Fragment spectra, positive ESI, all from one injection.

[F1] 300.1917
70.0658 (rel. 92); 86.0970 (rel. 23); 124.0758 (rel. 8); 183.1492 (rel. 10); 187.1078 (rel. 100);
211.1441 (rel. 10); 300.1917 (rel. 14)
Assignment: C14H26N3O4+; most likely C14H25N3O4 as [M+H]+. No structure assigned. Observed at 291 s.
Peaks: m/z 70.0658 C4H8N+; m/z 86.0970 C5H12N+; m/z 124.0758 C7H10NO+; m/z 183.1492 C10H19N2O+; m/z 187.1078 C8H15N2O3+; m/z 211.1441 C11H19N2O2+ (loss of C3H7NO2); m/z 300.1917 precursor
Structure candidates for C14H25N3O4 [M+H]+, most likely first: Ile-Pro-Ala, CCC(C)C(N)C(=O)N1CCCC1C(=O)NC(C)C(=O)O, p=16%; Leu-Pro-Ala, CC(C)CC(N)C(=O)N1CCCC1C(=O)NC(C)C(=O)O, p=11%; other, p=73%

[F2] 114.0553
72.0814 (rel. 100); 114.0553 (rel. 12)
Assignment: Composition C5H8NO2+; not identified further. A better scan would help confirm this. Much of the strong signal is not assigned to this ion. Observed at 294 s.

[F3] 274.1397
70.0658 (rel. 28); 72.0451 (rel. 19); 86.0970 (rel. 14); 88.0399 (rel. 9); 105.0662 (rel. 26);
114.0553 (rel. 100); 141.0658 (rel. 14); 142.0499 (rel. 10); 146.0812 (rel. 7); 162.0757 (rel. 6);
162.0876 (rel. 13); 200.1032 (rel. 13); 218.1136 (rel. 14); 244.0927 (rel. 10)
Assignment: Ion formula probably C11H20N3O5+. Observed at 275 s.
Peaks: m/z 70.0658 C4H8N+; m/z 72.0451 C3H6NO+; m/z 86.0970 C5H12N+; m/z 88.0399 C3H6NO2+; m/z 105.0662 C3H9N2O2+; m/z 114.0553 C5H8NO2+; m/z 141.0658 C6H9N2O2+; m/z 142.0499 C6H8NO3+; m/z 146.0812 C6H12NO3+; m/z 162.0757 C6H12NO4+; m/z 162.0876 C5H12N3O3+; m/z 200.1032 C8H14N3O3+ (loss of C3H6O2); m/z 218.1136 C8H16N3O4+ (loss of C3H4O); m/z 244.0927 C9H14N3O5+ (loss of C2H6)

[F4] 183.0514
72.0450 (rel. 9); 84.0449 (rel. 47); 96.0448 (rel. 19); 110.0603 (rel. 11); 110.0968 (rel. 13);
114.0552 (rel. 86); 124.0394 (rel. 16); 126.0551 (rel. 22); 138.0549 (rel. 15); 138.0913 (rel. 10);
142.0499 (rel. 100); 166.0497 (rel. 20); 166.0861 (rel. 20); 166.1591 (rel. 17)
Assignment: Composition C6H7N4O3+; not identified further. A better scan would help confirm this. Observed at 276 s.

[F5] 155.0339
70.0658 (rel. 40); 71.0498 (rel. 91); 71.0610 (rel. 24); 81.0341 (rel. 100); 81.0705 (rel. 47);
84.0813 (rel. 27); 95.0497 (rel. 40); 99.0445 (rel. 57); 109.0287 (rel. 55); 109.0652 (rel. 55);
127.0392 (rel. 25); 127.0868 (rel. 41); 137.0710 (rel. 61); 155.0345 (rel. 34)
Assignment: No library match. No formula scored well. Losses from the precursor: CO to 127.0392, CH2O2 to 109.0287, C2H2O3 to 81.0341. Small ions: 127.0392 C6H7O3+, 109.0287 C6H5O2+, 99.0445 C5H7O2+, 95.0497 C6H7O+, 81.0341 C5H5O+, 71.0498 C4H7O+. Observed at 282 s.

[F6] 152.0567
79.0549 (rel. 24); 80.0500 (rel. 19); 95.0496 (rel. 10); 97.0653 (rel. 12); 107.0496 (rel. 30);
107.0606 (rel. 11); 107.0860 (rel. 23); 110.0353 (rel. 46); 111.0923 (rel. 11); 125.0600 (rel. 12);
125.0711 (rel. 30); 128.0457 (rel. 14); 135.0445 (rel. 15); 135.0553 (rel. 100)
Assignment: Ion formula probably C5H6N5O+. Much of the strong signal is not assigned to this ion. Observed at 273 s.

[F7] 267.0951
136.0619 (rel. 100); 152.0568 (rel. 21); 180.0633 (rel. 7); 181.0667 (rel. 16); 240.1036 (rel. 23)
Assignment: Ion formula probably C10H16N2NaO5+. Another ion of the same compound would help confirm this. Observed at 282 s.
Peaks: m/z 180.0633 C7H11NNaO3+ (loss of C3H5NO2)

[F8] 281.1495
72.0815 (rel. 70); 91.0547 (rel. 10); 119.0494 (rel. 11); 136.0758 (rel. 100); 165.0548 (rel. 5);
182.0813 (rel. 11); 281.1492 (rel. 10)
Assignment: Tentatively Val-Tyr, CC(C)C(N)C(=O)NC(Cc1ccc(O)cc1)C(=O)O or a related isomer (C14H20N2O4, [M+H]+). Observed at 276 s.
Peaks: m/z 72.0815 C4H10N+; m/z 91.0547 C7H7+; m/z 119.0494 C8H7O+; m/z 136.0758 C8H10NO+; m/z 165.0548 C9H9O3+; m/z 182.0813 C9H12NO3+ (loss of C5H9NO); m/z 281.1492 precursor
Structure candidates for C14H20N2O4 [M+H]+, most likely first: Val-Tyr, CC(C)C(N)C(=O)NC(Cc1ccc(O)cc1)C(=O)O, p=22%; Tyrosyl-Valine, CC(C)C(NC(=O)C(N)Cc1ccc(O)cc1)C(=O)O, p=5%; other, p=73%

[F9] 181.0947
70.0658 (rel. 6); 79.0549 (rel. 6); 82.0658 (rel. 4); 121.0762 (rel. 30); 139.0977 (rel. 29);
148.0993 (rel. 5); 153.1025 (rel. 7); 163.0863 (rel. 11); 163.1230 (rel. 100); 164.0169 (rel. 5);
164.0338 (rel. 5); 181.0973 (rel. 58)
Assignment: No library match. No formula scored well. Small ions: 139.0977 C6H11N4+, 70.0658 C4H8N+. Observed at 292 s.

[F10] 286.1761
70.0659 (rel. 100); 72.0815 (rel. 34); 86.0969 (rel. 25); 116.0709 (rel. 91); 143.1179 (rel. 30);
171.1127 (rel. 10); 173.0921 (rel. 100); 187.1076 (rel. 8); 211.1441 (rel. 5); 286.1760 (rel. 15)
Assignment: Tentatively Ile-Pro-Gly, CCC(C)C(N)C(=O)N1CCCC1C(=O)NCC(=O)O or a related isomer (C13H23N3O4, [M+H]+). Observed at 292 s.
Peaks: m/z 70.0659 C4H8N+; m/z 72.0815 C4H10N+; m/z 86.0969 C5H12N+; m/z 116.0709 C5H10NO2+; m/z 143.1179 C7H15N2O+; m/z 171.1127 C8H15N2O2+; m/z 173.0921 C7H13N2O3+; m/z 187.1076 C8H15N2O3+ (loss of C5H9NO); m/z 211.1441 C11H19N2O2+ (loss of C2H5NO2); m/z 286.1760 precursor
Structure candidates for C13H23N3O4 [M+H]+, most likely first: Leu-Pro-Gly, CC(C)CC(N)C(=O)N1CCCC1C(=O)NCC(=O)O, p=30%; Ile-Pro-Gly, CCC(C)C(N)C(=O)N1CCCC1C(=O)NCC(=O)O, p=10%; other, p=60%

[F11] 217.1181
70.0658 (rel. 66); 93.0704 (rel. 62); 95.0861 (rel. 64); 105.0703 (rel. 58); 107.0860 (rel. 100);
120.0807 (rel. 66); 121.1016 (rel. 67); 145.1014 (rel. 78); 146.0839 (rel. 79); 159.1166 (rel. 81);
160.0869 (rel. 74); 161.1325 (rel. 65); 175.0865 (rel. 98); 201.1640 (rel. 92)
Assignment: Ion formula probably C9H17N2O4+. Another ion of the same compound would help confirm this. Observed at 273 s.

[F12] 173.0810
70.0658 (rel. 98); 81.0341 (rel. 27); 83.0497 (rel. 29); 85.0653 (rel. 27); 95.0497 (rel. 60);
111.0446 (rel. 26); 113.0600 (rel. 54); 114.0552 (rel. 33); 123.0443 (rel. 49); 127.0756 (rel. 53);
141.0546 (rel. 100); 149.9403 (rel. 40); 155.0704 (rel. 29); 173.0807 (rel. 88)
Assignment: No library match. No formula scored well. Losses from the precursor: H2O to 155.0704, CH4O to 141.0546, CH2O2 to 127.0756, C2H4O2 to 113.0600. Small ions: 155.0704 C8H11O3+, 141.0546 C7H9O3+, 127.0756 C7H11O2+, 114.0552 C5H8NO2+, 113.0600 C6H9O2+, 111.0446 C6H7O2+, 95.0497 C6H7O+, 85.0653 C5H9O+, 83.0497 C5H7O+, 81.0341 C5H5O+, 70.0658 C4H8N+. Observed at 290 s.

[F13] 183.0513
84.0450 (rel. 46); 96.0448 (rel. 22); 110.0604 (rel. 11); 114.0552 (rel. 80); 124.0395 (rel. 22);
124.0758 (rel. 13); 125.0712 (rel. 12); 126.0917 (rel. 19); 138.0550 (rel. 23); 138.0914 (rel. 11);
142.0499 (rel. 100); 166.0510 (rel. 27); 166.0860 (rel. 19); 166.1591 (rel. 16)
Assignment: Composition C6H7N4O3+; not identified further. A better scan would help confirm this. Much of the strong signal is not assigned to this ion. Observed at 301 s.

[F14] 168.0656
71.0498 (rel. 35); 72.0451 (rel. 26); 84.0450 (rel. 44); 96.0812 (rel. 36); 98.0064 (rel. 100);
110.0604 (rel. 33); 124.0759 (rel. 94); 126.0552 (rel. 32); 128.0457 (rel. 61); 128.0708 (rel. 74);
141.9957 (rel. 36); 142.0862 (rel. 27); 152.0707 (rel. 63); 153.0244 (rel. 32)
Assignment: Composition C8H10NO3+; not identified further. Observed at 295 s.
Peaks: m/z 71.0498 C4H7O+ (loss of C4H3NO2); m/z 72.0451 C3H6NO+ (loss of C5H4O2); m/z 84.0450 C4H6NO+ (loss of C4H4O2); m/z 96.0812 C6H10N+ (loss of C2O3); m/z 110.0604 C6H8NO+ (loss of C2H2O2); m/z 124.0759 C7H10NO+ (loss of CO2); m/z 126.0552 C6H8NO2+ (loss of C2H2O)

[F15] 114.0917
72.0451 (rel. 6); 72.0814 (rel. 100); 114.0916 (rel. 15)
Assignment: Ion formula probably C6H12NO+. Observed at 288 s.
Peaks: m/z 72.0451 C3H6NO+ (loss of C3H6); m/z 72.0814 C4H10N+ (loss of C2H2O); m/z 114.0916 precursor
Structure candidates for C6H11NO [M+H]+, most likely first: N-cyclopropyl-N-methylacetamide, CC(=O)N(C)C1CC1, p=15%; 1-(2,2-dimethylaziridin-1-yl)ethanone, CC(=O)N1CC1(C)C, p=5%; N-acetylpyrrolidine, CC(=O)N1CCCC1, p=5%; other, p=75%

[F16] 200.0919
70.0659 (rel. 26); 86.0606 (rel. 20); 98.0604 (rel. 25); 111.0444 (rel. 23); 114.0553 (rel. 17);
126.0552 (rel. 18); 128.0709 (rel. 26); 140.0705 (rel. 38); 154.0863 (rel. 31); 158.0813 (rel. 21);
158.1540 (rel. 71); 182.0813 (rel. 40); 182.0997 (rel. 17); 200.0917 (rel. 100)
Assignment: Composition C9H14NO4+; not identified further. Observed at 282 s.
Peaks: m/z 70.0659 C4H8N+; m/z 86.0606 C4H8NO+; m/z 98.0604 C5H8NO+; m/z 111.0444 C6H7O2+ (loss of C3H7NO2); m/z 114.0553 C5H8NO2+ (loss of C4H6O2); m/z 126.0552 C6H8NO2+ (loss of C3H6O2); m/z 128.0709 C6H10NO2+ (loss of C3H4O2); m/z 140.0705 C7H10NO2+ (loss of C2H4O2); m/z 154.0863 C8H12NO2+ (loss of CH2O2); m/z 158.0813 C7H12NO3+ (loss of C2H2O); m/z 182.0813 C9H12NO3+ (loss of H2O); m/z 200.0917 precursor

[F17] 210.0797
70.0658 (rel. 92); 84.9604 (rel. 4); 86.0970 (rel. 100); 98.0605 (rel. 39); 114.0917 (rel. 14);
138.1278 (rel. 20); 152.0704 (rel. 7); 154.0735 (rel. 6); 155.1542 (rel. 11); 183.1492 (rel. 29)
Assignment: Ion formula probably C7H16NO4S+. Observed at 304 s.
Peaks: m/z 70.0658 C4H8N+; m/z 86.0970 C5H12N+; m/z 98.0605 C5H8NO+; m/z 114.0917 C6H12NO+ (loss of CH4O3S)
Structure candidates for C7H15NO4S [M+H]+, most likely first: 3[N-Morpholino]propane sulfonic acid, O=S(=O)(O)CCCN1CCOCC1, p=18%; other, p=82%

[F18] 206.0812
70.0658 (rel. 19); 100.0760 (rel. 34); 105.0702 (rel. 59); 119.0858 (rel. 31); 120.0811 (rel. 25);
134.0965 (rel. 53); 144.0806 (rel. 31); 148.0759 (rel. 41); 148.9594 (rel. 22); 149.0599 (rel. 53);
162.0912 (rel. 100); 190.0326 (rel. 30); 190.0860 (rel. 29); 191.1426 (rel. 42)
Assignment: Ion formula probably C11H12NO3+. Observed at 268 s.
Peaks: m/z 70.0658 C4H8N+; m/z 105.0702 C8H9+; m/z 119.0858 C9H11+ (loss of C2HNO3); m/z 120.0811 C8H10N+ (loss of C3H2O3); m/z 134.0965 C9H12N+ (loss of C2O3); m/z 144.0806 C10H10N+ (loss of CH2O3); m/z 148.0759 C9H10NO+ (loss of C2H2O2); m/z 149.0599 C9H9O2+ (loss of C2H3NO); m/z 162.0912 C10H12NO+ (loss of CO2)

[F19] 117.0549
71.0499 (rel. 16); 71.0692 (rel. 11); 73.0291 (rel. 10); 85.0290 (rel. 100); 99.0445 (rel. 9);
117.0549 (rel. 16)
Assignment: C5H9O3+; most likely C5H8O3 as [M+H]+. No structure assigned. Observed at 303 s.
Peaks: m/z 71.0499 C4H7O+ (loss of CH2O2); m/z 73.0291 C3H5O2+ (loss of C2H4O); m/z 85.0290 C4H5O2+ (loss of CH4O); m/z 99.0445 C5H7O2+ (loss of H2O); m/z 117.0549 precursor

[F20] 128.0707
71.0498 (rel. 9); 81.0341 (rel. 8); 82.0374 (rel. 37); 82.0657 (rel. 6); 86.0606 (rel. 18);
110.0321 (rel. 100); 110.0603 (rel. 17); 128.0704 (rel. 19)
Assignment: Composition C6H10NO2+; not identified further. A better scan would help confirm this. Much of the strong signal is not assigned to this ion. Observed at 302 s.

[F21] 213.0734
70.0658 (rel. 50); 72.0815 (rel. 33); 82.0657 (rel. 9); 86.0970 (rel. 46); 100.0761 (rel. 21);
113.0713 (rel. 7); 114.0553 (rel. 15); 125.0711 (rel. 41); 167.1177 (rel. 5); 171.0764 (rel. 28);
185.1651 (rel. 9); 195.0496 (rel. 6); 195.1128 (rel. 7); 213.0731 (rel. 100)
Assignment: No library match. No formula scored well. Small ions: 171.0764 C7H11N2O3+, 82.0657 C5H8N+. Observed at 303 s.

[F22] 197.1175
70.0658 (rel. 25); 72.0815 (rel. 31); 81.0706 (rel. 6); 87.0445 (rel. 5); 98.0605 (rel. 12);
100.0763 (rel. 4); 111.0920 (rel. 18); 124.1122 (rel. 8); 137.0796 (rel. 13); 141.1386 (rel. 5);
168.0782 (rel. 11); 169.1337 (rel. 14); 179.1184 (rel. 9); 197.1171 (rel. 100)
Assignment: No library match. No formula scored well. Small ions: 124.1122 C8H14N+, 87.0445 C4H7O2+, 72.0815 C4H10N+. Observed at 287 s.

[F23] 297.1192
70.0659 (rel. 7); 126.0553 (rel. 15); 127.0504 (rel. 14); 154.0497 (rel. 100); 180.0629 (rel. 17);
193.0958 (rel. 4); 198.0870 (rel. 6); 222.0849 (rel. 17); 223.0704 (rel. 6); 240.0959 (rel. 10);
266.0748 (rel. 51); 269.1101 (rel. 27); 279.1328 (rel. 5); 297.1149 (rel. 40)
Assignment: Ion formula probably C12H17N4O5+. Another ion of the same compound would help confirm this. Observed at 287 s.
Peaks: m/z 70.0659 C4H8N+; m/z 126.0553 C6H8NO2+; m/z 127.0504 C5H7N2O2+; m/z 154.0497 C7H8NO3+; m/z 198.0870 C8H12N3O3+ (loss of C4H5NO2)

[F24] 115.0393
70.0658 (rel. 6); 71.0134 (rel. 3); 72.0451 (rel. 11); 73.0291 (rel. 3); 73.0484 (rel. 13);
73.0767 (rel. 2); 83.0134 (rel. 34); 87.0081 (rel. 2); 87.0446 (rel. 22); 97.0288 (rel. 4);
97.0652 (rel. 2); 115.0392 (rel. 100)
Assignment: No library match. No formula scored well. Losses from the precursor: H2O to 97.0288, CO to 87.0446, CH4O to 83.0134. Small ions: 97.0288 C5H5O2+, 87.0446 C4H7O2+, 87.0081 C3H3O3+, 83.0134 C4H3O2+, 73.0291 C3H5O2+, 71.0134 C3H3O2+. Observed at 270 s.

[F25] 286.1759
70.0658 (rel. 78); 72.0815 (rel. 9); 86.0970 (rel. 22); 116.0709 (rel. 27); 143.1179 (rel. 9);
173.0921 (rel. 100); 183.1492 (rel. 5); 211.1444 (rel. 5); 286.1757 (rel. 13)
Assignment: Tentatively Ile-Pro-Gly, CCC(C)C(N)C(=O)N1CCCC1C(=O)NCC(=O)O or a related isomer (C13H23N3O4, [M+H]+). Observed at 268 s.
Peaks: m/z 70.0658 C4H8N+; m/z 72.0815 C4H10N+; m/z 86.0970 C5H12N+; m/z 116.0709 C5H10NO2+; m/z 143.1179 C7H15N2O+; m/z 173.0921 C7H13N2O3+; m/z 183.1492 C10H19N2O+; m/z 211.1444 C11H19N2O2+ (loss of C2H5NO2); m/z 286.1757 precursor
Structure candidates for C13H23N3O4 [M+H]+, most likely first: Leu-Pro-Gly, CC(C)CC(N)C(=O)N1CCCC1C(=O)NCC(=O)O, p=30%; Ile-Pro-Gly, CCC(C)C(N)C(=O)N1CCCC1C(=O)NCC(=O)O, p=10%; other, p=60%

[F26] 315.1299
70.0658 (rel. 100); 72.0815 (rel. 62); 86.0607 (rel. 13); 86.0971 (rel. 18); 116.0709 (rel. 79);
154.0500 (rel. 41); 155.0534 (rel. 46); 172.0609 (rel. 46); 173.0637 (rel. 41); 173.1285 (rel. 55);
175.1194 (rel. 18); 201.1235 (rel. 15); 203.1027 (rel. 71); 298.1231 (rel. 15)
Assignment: C12H19N4O6+; most likely C12H18N4O6 as [M+H]+. No structure assigned. A better scan would help confirm this. Observed at 296 s.
Peaks: m/z 70.0658 C4H8N+; m/z 72.0815 C4H10N+; m/z 86.0607 C4H8NO+; m/z 86.0971 C5H12N+; m/z 116.0709 C5H10NO2+; m/z 154.0500 C7H8NO3+; m/z 172.0609 C7H10NO4+; m/z 173.1285 C8H17N2O2+; m/z 175.1194 C6H15N4O2+; m/z 201.1235 C9H17N2O3+; m/z 203.1027 C8H15N2O4+

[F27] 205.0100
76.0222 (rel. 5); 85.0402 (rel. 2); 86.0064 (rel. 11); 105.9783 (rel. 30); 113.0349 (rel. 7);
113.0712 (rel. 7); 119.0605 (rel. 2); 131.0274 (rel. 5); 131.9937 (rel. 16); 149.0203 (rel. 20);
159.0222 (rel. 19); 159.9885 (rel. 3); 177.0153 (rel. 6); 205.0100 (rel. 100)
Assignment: Tentatively 3,4-dithia-7,9-diazabicyclo[4.2.2]decane-8,10-dione, O=C1NC2CSSCC1NC2=O or a related isomer (C6H8N2O2S2, [M+H]+). Observed at 280 s.
Peaks: m/z 76.0222 C2H6NS+; m/z 85.0402 C3H5N2O+; m/z 86.0064 C3H4NS+; m/z 105.9783 C2H4NS2+ (loss of C4H5NO2); m/z 113.0349 C4H5N2O2+ (loss of C2H4S2); m/z 113.0712 C5H9N2O+ (loss of COS2); m/z 131.0274 C4H7N2OS+ (loss of C2H2OS); m/z 131.9937 C4H6NS2+ (loss of C2H3NO2); m/z 149.0203 C4H9N2S2+ (loss of C2O2); m/z 159.0222 C5H7N2O2S+ (loss of CH2S); m/z 159.9885 C5H6NOS2+ (loss of CH3NO); m/z 177.0153 C5H9N2OS2+ (loss of CO); m/z 205.0100 precursor
Structure candidates for C6H8N2O2S2 [M+H]+, most likely first: 3,4-dithia-7,9-diazabicyclo[4.2.2]decane-8,10-dione, O=C1NC2CSSCC1NC2=O, p=52%; other, p=48%

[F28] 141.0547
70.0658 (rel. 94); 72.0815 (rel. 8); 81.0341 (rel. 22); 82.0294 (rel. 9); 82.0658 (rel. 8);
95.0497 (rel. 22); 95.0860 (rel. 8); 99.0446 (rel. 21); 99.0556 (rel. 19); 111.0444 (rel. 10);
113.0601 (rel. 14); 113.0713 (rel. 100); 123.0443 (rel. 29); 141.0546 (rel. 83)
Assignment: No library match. No formula scored well. Losses from the precursor: H2O to 123.0443, C2H2O to 99.0446, CH2O2 to 95.0497, C2H4O2 to 81.0341. Small ions: 123.0443 C7H7O2+, 113.0601 C6H9O2+, 111.0444 C6H7O2+, 99.0556 C4H7N2O+, 99.0446 C5H7O2+, 95.0497 C6H7O+, 82.0294 C4H4NO+, 81.0341 C5H5O+. Observed at 300 s.

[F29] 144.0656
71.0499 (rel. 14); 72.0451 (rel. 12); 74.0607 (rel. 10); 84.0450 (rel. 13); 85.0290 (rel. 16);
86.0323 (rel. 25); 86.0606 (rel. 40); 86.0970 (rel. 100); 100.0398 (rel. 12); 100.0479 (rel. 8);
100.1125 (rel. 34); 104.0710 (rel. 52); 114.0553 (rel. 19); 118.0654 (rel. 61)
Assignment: Composition C6H10NO3+; not identified further. A better scan would help confirm this. Much of the strong signal is not assigned to this ion. Observed at 289 s.

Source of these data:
Source: Streptomyces scabies
MS platform: Q Exactive
Study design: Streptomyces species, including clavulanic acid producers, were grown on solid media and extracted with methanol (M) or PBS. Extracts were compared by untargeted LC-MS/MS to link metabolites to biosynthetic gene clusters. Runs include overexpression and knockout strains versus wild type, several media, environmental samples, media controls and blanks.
Sample metadata: extract: methanol; medium: MYM; genotype: knockout
Data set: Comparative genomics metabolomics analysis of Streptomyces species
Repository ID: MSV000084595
